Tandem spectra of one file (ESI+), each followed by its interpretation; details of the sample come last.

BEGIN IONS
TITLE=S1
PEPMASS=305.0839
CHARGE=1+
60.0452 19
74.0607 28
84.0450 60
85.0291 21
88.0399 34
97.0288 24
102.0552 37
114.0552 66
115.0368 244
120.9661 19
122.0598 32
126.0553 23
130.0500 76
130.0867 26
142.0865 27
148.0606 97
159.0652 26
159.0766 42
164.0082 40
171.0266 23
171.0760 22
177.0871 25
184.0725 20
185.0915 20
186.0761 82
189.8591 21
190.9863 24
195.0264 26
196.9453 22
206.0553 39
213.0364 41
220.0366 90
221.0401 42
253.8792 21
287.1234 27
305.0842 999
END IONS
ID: Ion formula C10H18NaO9+; adduct and structure open. This ion alone may not settle the call. tR 18 s.

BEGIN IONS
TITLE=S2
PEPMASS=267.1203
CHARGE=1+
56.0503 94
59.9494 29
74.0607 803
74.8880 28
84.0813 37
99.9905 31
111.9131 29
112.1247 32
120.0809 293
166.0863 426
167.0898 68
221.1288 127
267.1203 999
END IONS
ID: Fragments with one fitting formula: 120.0809 C8H10N+, 74.0607 C3H8NO+. Commonly read as 120.0809 (phenylalanine immonium), though other structures fit. No confident formula. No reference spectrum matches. tR 64 s.

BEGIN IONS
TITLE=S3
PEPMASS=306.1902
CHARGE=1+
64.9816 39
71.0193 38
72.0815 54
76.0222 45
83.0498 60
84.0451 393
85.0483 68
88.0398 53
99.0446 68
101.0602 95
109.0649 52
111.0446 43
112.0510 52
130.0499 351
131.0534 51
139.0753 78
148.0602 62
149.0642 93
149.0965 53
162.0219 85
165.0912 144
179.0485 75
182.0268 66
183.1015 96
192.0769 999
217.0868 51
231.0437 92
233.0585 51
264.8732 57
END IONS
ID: Fragments with one fitting formula: 149.0965 C10H13O+, 130.0499 C5H8NO3+, 112.0510 C4H6N3O+, 109.0649 C7H9O+, 101.0602 C5H9O2+, 99.0446 C5H7O2+, 88.0398 C3H6NO2+, 84.0451 C4H6NO+, 83.0498 C5H7O+. Commonly read as 84.0451 (glutamate or glutamine fragment), though other structures fit. No confident formula. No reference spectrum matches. tR 33 s.

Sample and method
Source: Homo sapiens
MS platform: Q Exactive
Study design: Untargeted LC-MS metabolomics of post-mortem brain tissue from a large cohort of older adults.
This injection: material: brain tissue
Data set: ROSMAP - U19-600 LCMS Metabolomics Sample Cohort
Keywords: brain
Accession: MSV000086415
